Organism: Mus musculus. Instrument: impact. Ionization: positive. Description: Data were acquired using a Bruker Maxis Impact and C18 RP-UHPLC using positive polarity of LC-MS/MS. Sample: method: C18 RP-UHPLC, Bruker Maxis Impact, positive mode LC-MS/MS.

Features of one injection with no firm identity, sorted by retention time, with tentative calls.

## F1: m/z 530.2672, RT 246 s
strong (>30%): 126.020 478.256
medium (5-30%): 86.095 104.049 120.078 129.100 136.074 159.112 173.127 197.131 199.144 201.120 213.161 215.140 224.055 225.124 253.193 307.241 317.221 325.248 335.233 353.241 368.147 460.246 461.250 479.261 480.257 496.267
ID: By mass alone: 104.049 C7H6N+, 86.095 C5H12N+. No confident formula. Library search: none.

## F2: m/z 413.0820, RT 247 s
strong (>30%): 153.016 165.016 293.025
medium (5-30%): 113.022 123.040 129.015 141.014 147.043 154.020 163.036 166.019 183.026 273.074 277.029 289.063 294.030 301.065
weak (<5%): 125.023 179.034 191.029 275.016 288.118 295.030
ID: Likely formula C21H16O9 ([M+H]+, ion C21H17O9+).

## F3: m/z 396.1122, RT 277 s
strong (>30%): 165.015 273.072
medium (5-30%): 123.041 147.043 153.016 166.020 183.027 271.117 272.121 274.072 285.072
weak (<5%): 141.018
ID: No confident formula. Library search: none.

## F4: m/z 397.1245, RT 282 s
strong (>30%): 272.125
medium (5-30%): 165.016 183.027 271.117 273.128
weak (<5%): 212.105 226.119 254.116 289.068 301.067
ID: Candidate ion formulas, none certain: C14H25N2O9S+ 0.11. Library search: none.

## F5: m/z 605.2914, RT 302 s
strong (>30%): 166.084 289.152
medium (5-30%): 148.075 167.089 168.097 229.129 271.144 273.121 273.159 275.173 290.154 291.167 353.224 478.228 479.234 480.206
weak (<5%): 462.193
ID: Likely formula C33H40N4O7 ([M+H]+, ion C33H41N4O7+). Likely class: Tetrapyrroles and derivatives.

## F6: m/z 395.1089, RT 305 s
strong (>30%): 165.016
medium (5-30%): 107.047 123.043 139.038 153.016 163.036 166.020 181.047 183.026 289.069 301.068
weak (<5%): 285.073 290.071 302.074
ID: [M+H]+ of C22H18O7; a weak lead is O=C1CC(c2ccc(O)c(O)c2)Oc2cc(O)c(Cc3ccccc3O)c(O)c21 or something close to it. Likely class: Diarylheptanoids.
Chance of each structure for C22H18O7 [M+H]+: O=C1CC(c2ccc(O)c(O)c2)Oc2cc(O)c(Cc3ccccc3O)c(O)c21: 0.38; other: 0.62

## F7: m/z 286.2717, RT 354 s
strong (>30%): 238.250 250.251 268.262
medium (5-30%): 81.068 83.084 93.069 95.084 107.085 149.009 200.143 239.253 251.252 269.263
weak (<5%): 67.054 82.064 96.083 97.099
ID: Losses from the precursor: H2O to 268.262, 2 H2O to 250.251. Likely formula C17H35NO2 ([M+H]+, ion C17H36NO2+). Likely class: Organooxygen compounds.
